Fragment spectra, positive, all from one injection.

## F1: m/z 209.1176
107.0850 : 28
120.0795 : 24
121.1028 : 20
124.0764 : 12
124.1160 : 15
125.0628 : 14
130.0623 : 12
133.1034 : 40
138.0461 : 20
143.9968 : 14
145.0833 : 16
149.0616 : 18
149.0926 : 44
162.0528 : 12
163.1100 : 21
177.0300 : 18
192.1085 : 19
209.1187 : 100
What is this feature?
Low-mass fragments fit 107.0850 C8H11+. tR 2.7 min.

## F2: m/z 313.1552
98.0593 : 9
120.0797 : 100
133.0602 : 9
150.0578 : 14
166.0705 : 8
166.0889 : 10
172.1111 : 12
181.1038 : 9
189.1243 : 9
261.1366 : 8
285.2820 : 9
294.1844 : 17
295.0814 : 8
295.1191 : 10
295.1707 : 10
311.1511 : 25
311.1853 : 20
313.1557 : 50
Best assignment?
Composition C18H21N2O3+; not identified further. A better scan would help confirm this. tR 2.8 min.

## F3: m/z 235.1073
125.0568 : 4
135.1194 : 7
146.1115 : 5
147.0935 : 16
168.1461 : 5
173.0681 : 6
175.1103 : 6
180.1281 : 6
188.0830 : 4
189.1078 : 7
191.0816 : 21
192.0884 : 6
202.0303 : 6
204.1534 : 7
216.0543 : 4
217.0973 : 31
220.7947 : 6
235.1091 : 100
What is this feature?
Ion C12H15N2O3+, likely [M+H]+ of C12H14N2O3; structure open. tR 2.8 min.

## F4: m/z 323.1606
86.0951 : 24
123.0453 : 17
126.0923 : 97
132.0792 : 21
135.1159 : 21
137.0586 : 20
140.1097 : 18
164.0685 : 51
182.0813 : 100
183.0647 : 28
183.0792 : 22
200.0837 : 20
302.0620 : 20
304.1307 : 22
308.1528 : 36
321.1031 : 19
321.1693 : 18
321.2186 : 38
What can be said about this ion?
Ion formula probably C16H23N2O5+. A better scan would help confirm this. tR 2.8 min.

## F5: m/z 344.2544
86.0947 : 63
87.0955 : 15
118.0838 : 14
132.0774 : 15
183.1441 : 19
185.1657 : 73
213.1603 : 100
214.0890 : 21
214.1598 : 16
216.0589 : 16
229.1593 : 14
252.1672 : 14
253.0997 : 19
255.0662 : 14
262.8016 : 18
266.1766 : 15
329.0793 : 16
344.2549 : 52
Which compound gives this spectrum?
Ion formula probably C17H34N3O4+. A better scan would help confirm this. tR 2.8 min.

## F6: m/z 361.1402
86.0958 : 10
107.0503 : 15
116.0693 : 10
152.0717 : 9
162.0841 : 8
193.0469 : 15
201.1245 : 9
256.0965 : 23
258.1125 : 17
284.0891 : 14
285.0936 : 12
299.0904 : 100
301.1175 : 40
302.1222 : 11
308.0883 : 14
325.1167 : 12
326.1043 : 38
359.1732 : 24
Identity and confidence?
Ion formula probably C18H21N2O6+. A better scan would help confirm this. tR 2.8 min.
Peak assignments: 86.0958: C5H12N+; 256.0965: C15H14NO3+ loss of C3H7NO3; 258.1125: C15H16NO3+ loss of C3H5NO3; 299.0904: C17H15O5+ loss of CH6N2O; 301.1175: C16H17N2O4+ loss of C2H4O2

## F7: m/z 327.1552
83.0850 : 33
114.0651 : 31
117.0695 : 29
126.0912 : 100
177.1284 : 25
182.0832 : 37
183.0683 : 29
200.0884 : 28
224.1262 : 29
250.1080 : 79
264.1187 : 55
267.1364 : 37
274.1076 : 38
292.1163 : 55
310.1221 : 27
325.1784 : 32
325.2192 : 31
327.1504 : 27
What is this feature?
Ion formula probably C15H23N2O6+. A better scan would help confirm this. tR 2.8 min.

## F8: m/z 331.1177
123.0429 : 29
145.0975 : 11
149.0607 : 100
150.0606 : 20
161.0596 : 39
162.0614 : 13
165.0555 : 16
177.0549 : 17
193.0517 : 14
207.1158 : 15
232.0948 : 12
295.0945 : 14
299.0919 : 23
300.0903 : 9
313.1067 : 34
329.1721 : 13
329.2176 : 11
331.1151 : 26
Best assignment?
Ion C18H19O6+, likely [M+H]+ of C18H18O6; structure open. tR 2.8 min.

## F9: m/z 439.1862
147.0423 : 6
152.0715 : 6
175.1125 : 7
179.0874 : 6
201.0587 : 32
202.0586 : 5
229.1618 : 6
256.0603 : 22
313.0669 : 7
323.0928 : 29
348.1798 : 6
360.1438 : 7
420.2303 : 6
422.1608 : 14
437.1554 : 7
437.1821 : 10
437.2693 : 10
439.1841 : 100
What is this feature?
Ion formula probably C24H27N2O6+. A better scan would help confirm this. tR 2.8 min.

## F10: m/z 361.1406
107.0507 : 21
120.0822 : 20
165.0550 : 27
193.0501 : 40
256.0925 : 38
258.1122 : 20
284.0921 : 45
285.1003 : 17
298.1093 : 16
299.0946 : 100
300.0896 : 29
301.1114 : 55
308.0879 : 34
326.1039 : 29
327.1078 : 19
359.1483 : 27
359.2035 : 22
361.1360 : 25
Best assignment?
Ion formula probably C18H21N2O6+. A better scan would help confirm this. tR 2.8 min.

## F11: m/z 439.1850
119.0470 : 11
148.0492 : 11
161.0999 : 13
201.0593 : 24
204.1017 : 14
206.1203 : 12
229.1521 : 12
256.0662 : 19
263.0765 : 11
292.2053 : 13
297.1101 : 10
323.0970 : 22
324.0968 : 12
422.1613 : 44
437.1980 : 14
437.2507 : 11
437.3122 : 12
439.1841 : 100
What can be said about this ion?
Ion formula probably C24H27N2O6+. A better scan would help confirm this. tR 2.8 min.

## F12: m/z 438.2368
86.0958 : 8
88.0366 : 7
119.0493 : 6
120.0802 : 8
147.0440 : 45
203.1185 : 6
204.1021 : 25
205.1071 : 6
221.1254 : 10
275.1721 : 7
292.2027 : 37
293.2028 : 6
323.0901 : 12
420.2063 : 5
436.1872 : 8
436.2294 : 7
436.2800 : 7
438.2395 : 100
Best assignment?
Likely Dicoumaroyl Spermidine, O=C(C=Cc1ccc(O)cc1)NCCCCNCCCNC(=O)C=Cc1ccc(O)cc1 or a close isomer (C25H31N3O4, [M+H]+). A better scan would help confirm this. tR 2.9 min.
Ranked candidates for C25H31N3O4 [M+H]+: Dicoumaroyl Spermidine, O=C(C=Cc1ccc(O)cc1)NCCCCNCCCNC(=O)C=Cc1ccc(O)cc1 (0.42); O=C1CC(c2ccc(O)cc2)NCCCN(C(=O)C=Cc2ccc(O)cc2)CCCCN1 (0.11); something else (0.47)
Peak assignments: 86.0958: C5H12N+; 119.0493: C8H7O+; 120.0802: C8H10N+; 147.0440: C9H7O2+; 203.1185: C12H15N2O+; 204.1021: C12H14NO2+; 292.2027: C16H26N3O2+ loss of C9H6O2; 438.2395: C25H32N3O4+ (precursor)

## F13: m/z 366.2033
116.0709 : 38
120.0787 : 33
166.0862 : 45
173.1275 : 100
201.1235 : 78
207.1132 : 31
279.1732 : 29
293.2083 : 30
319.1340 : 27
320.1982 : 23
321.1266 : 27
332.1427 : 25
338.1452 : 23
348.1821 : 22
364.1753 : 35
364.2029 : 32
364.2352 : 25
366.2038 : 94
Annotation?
Composition C18H28N3O5+; not identified further. A better scan would help confirm this. tR 2.9 min.

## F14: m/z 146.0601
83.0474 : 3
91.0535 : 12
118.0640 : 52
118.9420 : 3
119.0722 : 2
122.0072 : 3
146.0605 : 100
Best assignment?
Composition C9H8NO+; not identified further. A better scan would help confirm this. tR 2.9 min.

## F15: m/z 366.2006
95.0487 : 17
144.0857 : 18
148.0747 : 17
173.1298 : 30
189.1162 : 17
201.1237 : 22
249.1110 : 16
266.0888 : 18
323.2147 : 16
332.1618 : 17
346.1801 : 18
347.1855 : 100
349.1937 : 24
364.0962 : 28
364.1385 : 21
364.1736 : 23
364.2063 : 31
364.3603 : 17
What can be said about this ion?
Ion formula probably C18H28N3O5+. A better scan would help confirm this. tR 2.9 min.

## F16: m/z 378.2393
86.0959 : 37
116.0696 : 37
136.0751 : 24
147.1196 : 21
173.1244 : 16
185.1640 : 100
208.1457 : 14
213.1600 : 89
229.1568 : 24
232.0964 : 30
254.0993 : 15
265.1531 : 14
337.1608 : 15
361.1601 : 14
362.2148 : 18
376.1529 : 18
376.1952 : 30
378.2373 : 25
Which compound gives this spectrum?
Ion formula probably C20H32N3O4+. A better scan would help confirm this. tR 3.0 min.

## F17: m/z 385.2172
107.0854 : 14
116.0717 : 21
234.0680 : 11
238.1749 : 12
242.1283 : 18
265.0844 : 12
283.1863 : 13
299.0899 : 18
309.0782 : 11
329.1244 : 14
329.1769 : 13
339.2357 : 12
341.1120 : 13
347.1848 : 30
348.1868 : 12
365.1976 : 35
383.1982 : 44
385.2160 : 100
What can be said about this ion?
Low-mass fragments fit 107.0854 C8H11+. tR 3.0 min.

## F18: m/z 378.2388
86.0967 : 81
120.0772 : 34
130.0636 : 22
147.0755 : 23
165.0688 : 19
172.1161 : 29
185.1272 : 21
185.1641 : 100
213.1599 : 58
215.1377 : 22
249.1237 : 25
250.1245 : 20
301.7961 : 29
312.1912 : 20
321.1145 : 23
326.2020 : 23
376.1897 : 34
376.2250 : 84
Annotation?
Ion formula probably C20H32N3O4+. tR 3.0 min.

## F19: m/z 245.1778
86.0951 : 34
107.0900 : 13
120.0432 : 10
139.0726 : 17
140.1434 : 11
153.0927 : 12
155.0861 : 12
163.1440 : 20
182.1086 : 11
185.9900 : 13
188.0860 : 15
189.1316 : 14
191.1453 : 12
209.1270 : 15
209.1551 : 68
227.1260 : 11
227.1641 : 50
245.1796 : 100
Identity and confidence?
Losses from the precursor: 3 H2O to 191.1453. Low-mass fragments fit 140.1434 C9H18N+. tR 3.0 min.

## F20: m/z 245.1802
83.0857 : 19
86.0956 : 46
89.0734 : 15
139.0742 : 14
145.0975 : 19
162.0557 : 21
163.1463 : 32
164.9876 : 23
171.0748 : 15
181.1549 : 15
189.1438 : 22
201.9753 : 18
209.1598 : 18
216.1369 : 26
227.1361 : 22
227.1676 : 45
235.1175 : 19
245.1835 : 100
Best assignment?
Losses from the precursor: 2 H2O to 209.1598. tR 3.0 min.

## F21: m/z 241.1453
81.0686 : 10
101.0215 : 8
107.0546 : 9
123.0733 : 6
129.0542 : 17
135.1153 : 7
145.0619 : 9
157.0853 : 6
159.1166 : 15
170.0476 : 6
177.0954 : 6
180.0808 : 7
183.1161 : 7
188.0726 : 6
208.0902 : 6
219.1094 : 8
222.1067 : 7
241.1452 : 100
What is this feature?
Unknown. tR 3.0 min.

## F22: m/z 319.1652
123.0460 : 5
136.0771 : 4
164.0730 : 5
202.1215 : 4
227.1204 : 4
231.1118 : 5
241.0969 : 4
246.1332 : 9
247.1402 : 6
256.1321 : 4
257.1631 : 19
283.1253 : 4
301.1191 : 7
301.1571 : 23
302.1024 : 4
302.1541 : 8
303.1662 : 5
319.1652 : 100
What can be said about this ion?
Ion formula probably C17H23N2O4+. A better scan would help confirm this. tR 3.0 min.

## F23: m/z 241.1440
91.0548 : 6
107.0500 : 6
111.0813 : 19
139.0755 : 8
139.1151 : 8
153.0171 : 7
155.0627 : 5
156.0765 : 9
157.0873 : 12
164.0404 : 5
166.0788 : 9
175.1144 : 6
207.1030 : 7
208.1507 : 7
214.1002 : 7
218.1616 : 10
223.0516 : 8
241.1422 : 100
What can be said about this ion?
Ion formula probably C13H21O4+. A better scan would help confirm this. tR 3.0 min.

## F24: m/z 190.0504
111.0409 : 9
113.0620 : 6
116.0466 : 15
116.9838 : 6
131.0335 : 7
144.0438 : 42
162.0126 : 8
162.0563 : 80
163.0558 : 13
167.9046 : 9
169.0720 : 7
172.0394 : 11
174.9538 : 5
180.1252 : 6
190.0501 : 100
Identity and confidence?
Composition C10H8NO3+; not identified further. A better scan would help confirm this. tR 3.0 min.

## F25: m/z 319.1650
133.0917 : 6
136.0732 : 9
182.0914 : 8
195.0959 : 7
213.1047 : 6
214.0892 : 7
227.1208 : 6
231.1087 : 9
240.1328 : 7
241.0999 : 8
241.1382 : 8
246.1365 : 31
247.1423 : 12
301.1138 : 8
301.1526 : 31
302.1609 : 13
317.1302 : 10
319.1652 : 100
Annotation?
Ion formula probably C17H23N2O4+. tR 3.1 min.

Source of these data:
Source: Mus musculus
MS platform: maXis
Study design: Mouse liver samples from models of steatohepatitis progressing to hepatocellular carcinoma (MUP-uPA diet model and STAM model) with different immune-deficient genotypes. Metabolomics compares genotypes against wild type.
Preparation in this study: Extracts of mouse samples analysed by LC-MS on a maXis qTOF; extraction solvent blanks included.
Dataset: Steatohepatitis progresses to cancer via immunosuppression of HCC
